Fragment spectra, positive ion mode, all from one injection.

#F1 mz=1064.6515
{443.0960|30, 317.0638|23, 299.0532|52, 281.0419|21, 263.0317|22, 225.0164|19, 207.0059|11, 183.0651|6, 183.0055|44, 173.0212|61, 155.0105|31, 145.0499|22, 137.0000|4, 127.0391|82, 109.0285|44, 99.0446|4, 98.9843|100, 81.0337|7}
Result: Tentative composition C50H99NO20P+. Another ion of the same compound would help confirm this. It comes off at 324 s.
Peak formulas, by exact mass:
  81.0337 = C5H5O+
  98.9843 = H4O4P+
  99.0446 = C5H7O2+
  109.0285 = C6H5O2+
  127.0391 = C6H7O3+
  137.0000 = C3H6O4P+
  145.0499 = C6H9O4+
  155.0105 = C3H8O5P+
  173.0212 = C3H10O6P+
  183.0055 = C4H8O6P+
  183.0651 = C9H11O4+
  207.0059 = C6H8O6P+
  225.0164 = C6H10O7P+
  263.0317 = C9H12O7P+
  281.0419 = C9H14O8P+
  299.0532 = C9H16O9P+
  317.0638 = C9H18O10P+

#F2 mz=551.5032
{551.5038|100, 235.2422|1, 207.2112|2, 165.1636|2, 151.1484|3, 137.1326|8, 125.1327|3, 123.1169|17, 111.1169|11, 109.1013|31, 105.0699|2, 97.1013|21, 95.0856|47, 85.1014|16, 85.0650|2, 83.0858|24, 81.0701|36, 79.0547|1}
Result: Tentative composition C35H67O4+. It comes off at 325 s.
Peak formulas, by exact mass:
  81.0701 = C6H9+
  83.0858 = C6H11+
  85.1014 = C6H13+
  95.0856 = C7H11+
  97.1013 = C7H13+
  109.1013 = C8H13+
  111.1169 = C8H15+
  123.1169 = C9H15+
  125.1327 = C9H17+
  137.1326 = C10H17+
  151.1484 = C11H19+
  551.5038 = C35H67O4+ (precursor)

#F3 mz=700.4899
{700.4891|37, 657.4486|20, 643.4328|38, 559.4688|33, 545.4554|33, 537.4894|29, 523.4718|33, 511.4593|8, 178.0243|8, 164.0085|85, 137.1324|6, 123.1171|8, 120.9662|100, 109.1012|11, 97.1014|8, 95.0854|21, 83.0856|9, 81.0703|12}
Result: Composition C36H72NNaO8P+; not identified further. It comes off at 325 s.
Peak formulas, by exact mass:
  81.0703 = C6H9+
  83.0856 = C6H11+
  95.0854 = C7H11+
  97.1014 = C7H13+
  109.1012 = C8H13+
  123.1171 = C9H15+
  137.1324 = C10H17+
  164.0085 = C2H8NNaO4P+
  178.0243 = C3H10NNaO4P+
  537.4894 = C34H65O4+
  559.4688 = C34H64NaO4+
  643.4328 = C33H65NaO8P+ (C3H7N lost)
  657.4486 = C34H67NaO8P+ (C2H5N lost)
  700.4891 = C36H72NNaO8P+ (precursor)

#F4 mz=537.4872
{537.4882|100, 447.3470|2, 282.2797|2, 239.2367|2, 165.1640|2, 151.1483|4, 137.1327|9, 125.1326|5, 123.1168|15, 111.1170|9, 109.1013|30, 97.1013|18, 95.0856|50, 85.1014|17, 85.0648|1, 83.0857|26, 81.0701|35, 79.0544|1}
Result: Candidate ion formulas, none certain: C34H65O4+ 0.85. Assuming C34H65O4+: fragment formulas: 151.1483 C11H19+, 137.1327 C10H17+, 125.1326 C9H17+, 123.1168 C9H15+, 111.1170 C8H15+, 109.1013 C8H13+, 97.1013 C7H13+, 95.0856 C7H11+, 85.1014 C6H13+, 83.0857 C6H11+, 81.0701 C6H9+. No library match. It comes off at 326 s.

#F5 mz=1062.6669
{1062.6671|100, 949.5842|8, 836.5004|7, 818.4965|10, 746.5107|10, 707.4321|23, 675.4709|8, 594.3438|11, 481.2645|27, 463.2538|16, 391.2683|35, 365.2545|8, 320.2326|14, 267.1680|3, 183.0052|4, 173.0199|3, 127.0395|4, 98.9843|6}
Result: Tentatively CC(C)CCCCCCCCC(O)CC(=O)NC(CCC(=O)O)C(=O)NC(CC(C)C)C(=O)NC(CC(C)C)C(=O)NC(C(=O)NC(CC(=O)O)C(=O)NC(CC(C)C)C(=O)NC(CC(C)C)C(=O)O)C(C)C or a related isomer (C52H93N7O14, [M+Na]+). It comes off at 327 s.
Peak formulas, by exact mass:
  127.0395 = C6H7O3+
  267.1680 = C12H24N2NaO3+
  1062.6671 = C52H93N7NaO14+ (precursor)

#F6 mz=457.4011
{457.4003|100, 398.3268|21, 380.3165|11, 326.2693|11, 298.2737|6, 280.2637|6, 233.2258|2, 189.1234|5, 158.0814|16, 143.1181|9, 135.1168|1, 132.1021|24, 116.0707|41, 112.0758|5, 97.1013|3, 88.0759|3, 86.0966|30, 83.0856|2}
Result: Mass differences fit C3H9N to 398.3268. Candidate ion formulas, none certain: C26H53N2O4+ 0.61. If right, neutral C26H52N2O4, [M+H]+. Assuming C26H53N2O4+: fragments: 398.3268 C23H44NO4+, 380.3165 C23H42NO3+, 326.2693 C19H36NO3+, 298.2737 C18H36NO2+, 280.2637 C18H34NO+, 189.1234 C8H17N2O3+, 158.0814 C7H12NO3+, 143.1181 C7H15N2O+, 132.1021 C6H14NO2+, 116.0707 C5H10NO2+, 112.0758 C6H10NO+, 97.1013 C7H13+, 88.0759 C4H10NO+, 86.0966 C5H12N+, 83.0856 C6H11+. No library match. It comes off at 327 s.

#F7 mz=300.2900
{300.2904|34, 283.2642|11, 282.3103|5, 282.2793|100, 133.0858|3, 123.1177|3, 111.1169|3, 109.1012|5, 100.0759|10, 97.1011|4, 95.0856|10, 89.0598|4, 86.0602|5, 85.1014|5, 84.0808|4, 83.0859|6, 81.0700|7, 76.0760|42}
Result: Tentatively N-(2-hydroxypropyl)pentadecanamide, CCCCCCCCCCCCCCC(=O)NCC(C)O or a related isomer (C18H37NO2, [M+H]+). It comes off at 328 s.
Candidates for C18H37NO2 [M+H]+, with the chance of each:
  N-(2-hydroxypropyl)pentadecanamide, CCCCCCCCCCCCCCC(=O)NCC(C)O (63%)
  N-(3-hydroxypropyl)pentadecanamide, CCCCCCCCCCCCCCC(=O)NCCCO (8%)
  none of these (29%)
Peak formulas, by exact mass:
  76.0760 = C3H10NO+
  81.0700 = C6H9+
  83.0859 = C6H11+
  85.1014 = C6H13+
  86.0602 = C4H8NO+
  95.0856 = C7H11+
  97.1011 = C7H13+
  100.0759 = C5H10NO+
  109.1012 = C8H13+
  282.2793 = C18H36NO+ (H2O lost)
  283.2642 = C18H35O2+ (NH3 lost)
  300.2904 = C18H38NO2+ (precursor)

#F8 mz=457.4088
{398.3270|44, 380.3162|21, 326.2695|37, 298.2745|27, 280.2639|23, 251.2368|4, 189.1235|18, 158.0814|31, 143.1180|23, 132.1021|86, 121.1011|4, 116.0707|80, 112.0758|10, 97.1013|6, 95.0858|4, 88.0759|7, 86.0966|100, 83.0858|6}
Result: Small ions: 158.0814 C7H12NO3+, 143.1180 C7H15N2O+, 132.1021 C6H14NO2+, 116.0707 C5H10NO2+, 112.0758 C6H10NO+, 97.1013 C7H13+, 88.0759 C4H10NO+, 86.0966 C5H12N+, 83.0858 C6H11+. Possible markers: 86.0966 (leucine or isoleucine immonium). No confident formula. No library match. It comes off at 328 s.

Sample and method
Organism: Bacillus subtilis
Instrument: Q Exactive
Study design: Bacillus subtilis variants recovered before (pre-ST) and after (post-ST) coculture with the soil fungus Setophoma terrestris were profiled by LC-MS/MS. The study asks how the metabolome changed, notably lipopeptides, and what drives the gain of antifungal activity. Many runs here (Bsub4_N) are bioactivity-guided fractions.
Project: Bacillus-Fungus interaction IV
Keywords: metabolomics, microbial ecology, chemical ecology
